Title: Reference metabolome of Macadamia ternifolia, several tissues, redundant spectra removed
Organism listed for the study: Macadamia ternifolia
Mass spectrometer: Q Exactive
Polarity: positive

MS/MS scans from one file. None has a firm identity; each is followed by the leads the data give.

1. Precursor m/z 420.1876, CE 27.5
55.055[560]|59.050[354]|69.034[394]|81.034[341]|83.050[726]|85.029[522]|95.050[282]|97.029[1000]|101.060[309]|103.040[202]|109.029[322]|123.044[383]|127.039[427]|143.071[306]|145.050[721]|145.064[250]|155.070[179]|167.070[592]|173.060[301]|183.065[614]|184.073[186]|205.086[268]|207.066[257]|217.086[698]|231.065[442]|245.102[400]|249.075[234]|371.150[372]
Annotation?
Formula candidates: C18H30NO10+ (score 0.32, explains 77%). Fragments with one fitting formula: 155.070 C8H11O3+, 145.050 C6H9O4+, 143.071 C7H11O3+, 127.039 C6H7O3+, 123.044 C7H7O2+, 109.029 C6H5O2+, 103.040 C4H7O3+, 101.060 C5H9O2+, 97.029 C5H5O2+, 95.050 C6H7O+, 85.029 C4H5O2+, 83.050 C5H7O+.

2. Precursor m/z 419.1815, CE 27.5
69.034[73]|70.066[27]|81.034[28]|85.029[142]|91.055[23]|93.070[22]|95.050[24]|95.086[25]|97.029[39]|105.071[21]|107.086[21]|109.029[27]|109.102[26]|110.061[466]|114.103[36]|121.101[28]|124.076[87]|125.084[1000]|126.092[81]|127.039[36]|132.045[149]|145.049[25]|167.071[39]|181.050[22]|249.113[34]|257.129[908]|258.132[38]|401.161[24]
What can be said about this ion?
Tentative composition C21H27N2O7+. Estimated probability 0.55.
Annotated peaks: 257.129 = C15H17N2O2+ (C6H10O5 lost); 132.045 = C8H6NO+; 126.092 = C7H12NO+; 124.076 = C7H10NO+; 110.061 = C6H8NO+; 85.029 = C4H5O2+; 69.034 = C4H5O+

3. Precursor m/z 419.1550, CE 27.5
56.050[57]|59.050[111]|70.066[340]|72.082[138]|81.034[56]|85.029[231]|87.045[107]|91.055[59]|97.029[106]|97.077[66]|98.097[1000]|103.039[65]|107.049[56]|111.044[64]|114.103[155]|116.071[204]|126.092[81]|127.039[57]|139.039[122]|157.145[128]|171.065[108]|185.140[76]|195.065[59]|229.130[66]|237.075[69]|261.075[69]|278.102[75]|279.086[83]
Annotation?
Fragments with one fitting formula: 157.145 C7H17N4+, 139.039 C7H7O3+, 127.039 C6H7O3+, 126.092 C7H12NO+, 116.071 C5H10NO2+, 114.103 C5H12N3+, 111.044 C6H7O2+, 107.049 C7H7O+, 103.039 C4H7O3+, 98.097 C6H12N+, 97.077 C5H9N2+, 97.029 C5H5O2+, 91.055 C7H7+, 87.045 C4H7O2+, 85.029 C4H5O2+, 81.034 C5H5O+.

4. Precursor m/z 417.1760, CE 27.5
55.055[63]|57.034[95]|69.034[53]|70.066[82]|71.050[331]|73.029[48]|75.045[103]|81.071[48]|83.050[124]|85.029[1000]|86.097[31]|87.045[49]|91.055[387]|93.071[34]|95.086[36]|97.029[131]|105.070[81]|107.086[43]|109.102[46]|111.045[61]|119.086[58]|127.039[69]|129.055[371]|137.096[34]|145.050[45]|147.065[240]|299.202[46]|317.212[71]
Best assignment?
Tentatively CC1OC(OC2C(OCc3ccccc3)OC(CO)C(O)C2O)C(O)C(O)C1O or a related isomer (C19H28O10, [M+H]+). Class: Organooxygen compounds. Estimated probability 0.50.
Annotated peaks: 147.065 = C6H11O4+; 145.050 = C6H9O4+; 129.055 = C6H9O3+; 127.039 = C6H7O3+; 119.086 = C9H11+; 111.045 = C6H7O2+; 109.102 = C8H13+; 107.086 = C8H11+; 105.070 = C8H9+; 97.029 = C5H5O2+; 91.055 = C7H7+; 87.045 = C4H7O2+; 85.029 = C4H5O2+; 83.050 = C5H7O+; 81.071 = C6H9+; 75.045 = C3H7O2+; 73.029 = C3H5O2+; 71.050 = C4H7O+; 69.034 = C4H5O+; 57.034 = C3H5O+; 55.055 = C4H7+

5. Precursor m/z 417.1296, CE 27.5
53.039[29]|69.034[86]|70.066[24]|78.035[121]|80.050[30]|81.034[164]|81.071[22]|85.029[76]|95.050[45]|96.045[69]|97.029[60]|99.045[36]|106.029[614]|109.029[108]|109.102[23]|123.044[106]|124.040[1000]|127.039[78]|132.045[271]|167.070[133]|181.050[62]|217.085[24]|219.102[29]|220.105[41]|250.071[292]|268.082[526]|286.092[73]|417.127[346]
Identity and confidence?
Formula candidates: C20H21N2O8+ (score 0.78, explains 96%). The first would be C20H20N2O8 as [M+H]+. If C20H21N2O8+: fragment formulas: 286.092 C12H16NO7+, 268.082 C12H14NO6+, 250.071 C12H12NO5+, 181.050 C9H9O4+, 167.070 C9H11O3+, 132.045 C8H6NO+, 127.039 C6H7O3+, 124.040 C6H6NO2+, 123.044 C7H7O2+, 109.029 C6H5O2+, 106.029 C6H4NO+, 97.029 C5H5O2+, 96.045 C5H6NO+, 95.050 C6H7O+, 85.029 C4H5O2+, 81.034 C5H5O+, 78.035 C5H4N+, 69.034 C4H5O+.

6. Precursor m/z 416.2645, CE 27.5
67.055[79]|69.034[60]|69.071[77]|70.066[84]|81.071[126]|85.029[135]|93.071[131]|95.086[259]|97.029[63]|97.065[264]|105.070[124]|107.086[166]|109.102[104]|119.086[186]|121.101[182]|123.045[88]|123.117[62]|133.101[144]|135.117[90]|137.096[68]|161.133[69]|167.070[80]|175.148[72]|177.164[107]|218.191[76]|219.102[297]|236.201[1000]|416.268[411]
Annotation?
Tentative composition C21H38NO7+. Estimated probability 0.63.
Annotated peaks: 416.268 = C21H38NO7+ precursor; 236.201 = C15H26NO+ (C6H12O6 lost); 219.102 = C13H15O3+ (C8H23NO4 lost); 218.191 = C15H24N+ (C6H14O7 lost); 177.164 = C13H21+; 175.148 = C13H19+; 167.070 = C9H11O3+; 161.133 = C12H17+; 137.096 = C9H13O+; 135.117 = C10H15+; 133.101 = C10H13+; 123.117 = C9H15+; 123.045 = C7H7O2+; 121.101 = C9H13+; 119.086 = C9H11+; 109.102 = C8H13+; 107.086 = C8H11+; 105.070 = C8H9+; 97.065 = C6H9O+; 97.029 = C5H5O2+; 95.086 = C7H11+; 93.071 = C7H9+; 85.029 = C4H5O2+; 81.071 = C6H9+; 70.066 = C4H8N+; 69.071 = C5H9+; 69.034 = C4H5O+; 67.055 = C5H7+
Candidates for C21H37NO7 [M+H]+, with the chance of each: CC1C(OC2OC(CO)C(O)C(O)C2O)C(C)(O)C2CCNCCC=C2C1(C)C (0.11); other (0.89)

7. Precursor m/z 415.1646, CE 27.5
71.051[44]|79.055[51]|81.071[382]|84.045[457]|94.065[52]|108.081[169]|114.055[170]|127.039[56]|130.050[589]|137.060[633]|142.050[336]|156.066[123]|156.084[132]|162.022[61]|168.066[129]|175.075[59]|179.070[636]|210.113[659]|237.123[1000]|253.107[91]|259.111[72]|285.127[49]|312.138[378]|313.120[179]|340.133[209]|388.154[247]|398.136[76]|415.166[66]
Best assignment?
Tentative composition C17H27N4O6S+. Estimated probability 0.63.
Annotated peaks: 415.166 = C17H27N4O6S+ precursor; 388.154 = C16H26N3O6S+ (HCN lost); 340.133 = C15H22N3O4S+ (C2H5NO2 lost); 313.120 = C17H17N2O4+ (H10N2O2S lost); 312.138 = C14H22N3O3S+ (C3H5NO3 lost); 285.127 = C13H21N2O3S+ (C4H6N2O3 lost); 259.111 = C11H19N2O3S+ (C6H8N2O3 lost); 237.123 = C12H17N2O3+ (C5H10N2O3S lost); 210.113 = C11H16NO3+; 179.070 = C10H11O3+; 175.075 = C11H11O2+; 168.066 = C8H10NO3+; 162.022 = C5H8NO3S+; 156.084 = C8H14NS+; 156.066 = C7H10NO3+; 142.050 = C6H8NO3+; 137.060 = C8H9O2+; 130.050 = C5H8NO3+; 127.039 = C6H7O3+; 114.055 = C5H8NO2+; 108.081 = C7H10N+; 94.065 = C6H8N+; 84.045 = C4H6NO+; 81.071 = C6H9+; 79.055 = C6H7+

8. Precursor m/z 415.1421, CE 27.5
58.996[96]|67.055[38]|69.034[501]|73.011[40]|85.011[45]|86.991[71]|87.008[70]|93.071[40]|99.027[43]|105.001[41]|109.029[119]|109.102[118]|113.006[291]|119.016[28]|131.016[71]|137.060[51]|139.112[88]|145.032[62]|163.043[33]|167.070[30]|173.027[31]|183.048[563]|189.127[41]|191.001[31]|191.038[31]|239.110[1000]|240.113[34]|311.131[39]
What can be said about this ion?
Losses from the precursor: C6H8O6 to 239.110. Fragments with one fitting formula: 139.112 C9H15O+, 109.102 C8H13+, 109.029 C6H5O2+, 87.008 C3H3O3+.

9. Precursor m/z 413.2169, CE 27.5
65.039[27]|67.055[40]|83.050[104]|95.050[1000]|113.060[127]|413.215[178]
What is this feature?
Formula candidates: C21H33O8+ (score 0.85, explains 79%). The first would be C21H32O8 as [M+H]+. If C21H33O8+: fragments: 113.060 C6H9O2+, 95.050 C6H7O+, 83.050 C5H7O+, 67.055 C5H7+.

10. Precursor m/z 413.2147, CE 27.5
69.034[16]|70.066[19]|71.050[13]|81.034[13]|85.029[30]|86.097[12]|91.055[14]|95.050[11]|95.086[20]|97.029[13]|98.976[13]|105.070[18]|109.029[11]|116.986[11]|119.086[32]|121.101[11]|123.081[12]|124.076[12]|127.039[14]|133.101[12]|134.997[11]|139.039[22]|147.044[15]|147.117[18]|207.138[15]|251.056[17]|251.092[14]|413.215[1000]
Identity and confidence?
Fragments with one fitting formula: 147.117 C11H15+, 139.039 C7H7O3+, 133.101 C10H13+, 127.039 C6H7O3+, 124.076 C7H10NO+, 123.081 C8H11O+, 121.101 C9H13+, 119.086 C9H11+, 109.029 C6H5O2+, 105.070 C8H9+, 97.029 C5H5O2+, 95.086 C7H11+, 95.050 C6H7O+, 91.055 C7H7+, 86.097 C5H12N+, 85.029 C4H5O2+, 69.034 C4H5O+.

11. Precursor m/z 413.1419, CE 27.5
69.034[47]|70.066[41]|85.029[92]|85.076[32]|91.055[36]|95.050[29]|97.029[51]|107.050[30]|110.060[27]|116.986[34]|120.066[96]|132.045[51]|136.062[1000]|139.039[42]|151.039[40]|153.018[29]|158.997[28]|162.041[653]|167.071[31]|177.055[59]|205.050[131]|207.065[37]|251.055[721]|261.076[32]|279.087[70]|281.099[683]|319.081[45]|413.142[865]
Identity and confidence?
Tentatively N6-Threonylcarbamoyladenosine, CC(O)C(NC(=O)Nc1ncnc2c1ncn2C1OC(CO)C(O)C1O)C(=O)O (C15H20N6O8, [M+H]+). Estimated probability 0.70.
Annotated peaks: 413.142 = C15H21N6O8+ precursor; 281.099 = C10H13N6O4+ (C5H8O4 lost); 205.050 = C11H9O4+; 177.055 = C10H9O3+; 162.041 = C6H4N5O+; 151.039 = C8H7O3+; 139.039 = C7H7O3+; 136.062 = C5H6N5+; 132.045 = C8H6NO+; 120.066 = C4H10NO3+; 97.029 = C5H5O2+; 85.029 = C4H5O2+; 70.066 = C4H8N+; 69.034 = C4H5O+
Candidates for C15H20N6O8 [M+H]+, with the chance of each: N6-Threonylcarbamoyladenosine, CC(O)C(NC(=O)Nc1ncnc2c1ncn2C1OC(CO)C(O)C1O)C(=O)O (0.70); other (0.30)

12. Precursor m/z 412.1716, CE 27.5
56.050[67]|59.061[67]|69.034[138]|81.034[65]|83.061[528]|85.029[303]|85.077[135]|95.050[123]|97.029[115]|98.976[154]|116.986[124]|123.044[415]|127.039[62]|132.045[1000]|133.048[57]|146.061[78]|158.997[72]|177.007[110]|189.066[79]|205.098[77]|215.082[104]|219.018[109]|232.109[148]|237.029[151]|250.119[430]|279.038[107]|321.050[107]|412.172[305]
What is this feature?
Losses from the precursor: C6H10O5 to 250.119, C6H12O6 to 232.109. Fragments with one fitting formula: 127.039 C6H7O3+, 123.044 C7H7O2+, 97.029 C5H5O2+, 95.050 C6H7O+, 85.077 C4H9N2+, 85.029 C4H5O2+, 83.061 C4H7N2+, 81.034 C5H5O+.

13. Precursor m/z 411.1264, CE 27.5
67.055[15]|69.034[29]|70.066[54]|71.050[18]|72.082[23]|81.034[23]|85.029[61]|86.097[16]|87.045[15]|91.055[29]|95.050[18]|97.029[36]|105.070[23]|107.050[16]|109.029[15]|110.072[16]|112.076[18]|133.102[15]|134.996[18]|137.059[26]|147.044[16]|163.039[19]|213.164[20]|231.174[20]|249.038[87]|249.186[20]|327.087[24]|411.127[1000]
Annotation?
Fragments with one fitting formula: 133.102 C10H13+, 112.076 C6H10NO+, 109.029 C6H5O2+, 107.050 C7H7O+, 105.070 C8H9+, 97.029 C5H5O2+, 95.050 C6H7O+, 91.055 C7H7+, 87.045 C4H7O2+, 86.097 C5H12N+, 85.029 C4H5O2+.

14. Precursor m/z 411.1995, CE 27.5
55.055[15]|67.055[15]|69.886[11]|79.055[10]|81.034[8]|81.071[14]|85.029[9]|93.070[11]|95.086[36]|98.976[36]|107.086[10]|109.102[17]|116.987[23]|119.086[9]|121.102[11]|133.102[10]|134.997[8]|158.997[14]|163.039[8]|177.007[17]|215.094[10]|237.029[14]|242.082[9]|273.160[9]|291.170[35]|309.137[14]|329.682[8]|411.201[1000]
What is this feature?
Fragments with one fitting formula: 133.102 C10H13+, 121.102 C9H13+, 119.086 C9H11+, 109.102 C8H13+, 107.086 C8H11+, 95.086 C7H11+, 93.070 C7H9+, 85.029 C4H5O2+, 81.071 C6H9+, 81.034 C5H5O+, 79.055 C6H7+, 67.055 C5H7+.

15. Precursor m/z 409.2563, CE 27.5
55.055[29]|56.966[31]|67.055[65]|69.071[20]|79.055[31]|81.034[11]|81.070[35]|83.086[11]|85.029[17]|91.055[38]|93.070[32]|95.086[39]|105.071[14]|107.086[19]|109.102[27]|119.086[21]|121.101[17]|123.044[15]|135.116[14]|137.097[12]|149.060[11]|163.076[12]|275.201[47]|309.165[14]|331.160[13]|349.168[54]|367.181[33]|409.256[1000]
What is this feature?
Fragments with one fitting formula: 137.097 C9H13O+, 123.044 C7H7O2+, 121.101 C9H13+, 119.086 C9H11+, 109.102 C8H13+, 107.086 C8H11+, 105.071 C8H9+, 95.086 C7H11+, 93.070 C7H9+, 91.055 C7H7+, 85.029 C4H5O2+, 83.086 C6H11+, 81.070 C6H9+, 81.034 C5H5O+, 79.055 C6H7+, 55.055 C4H7+.
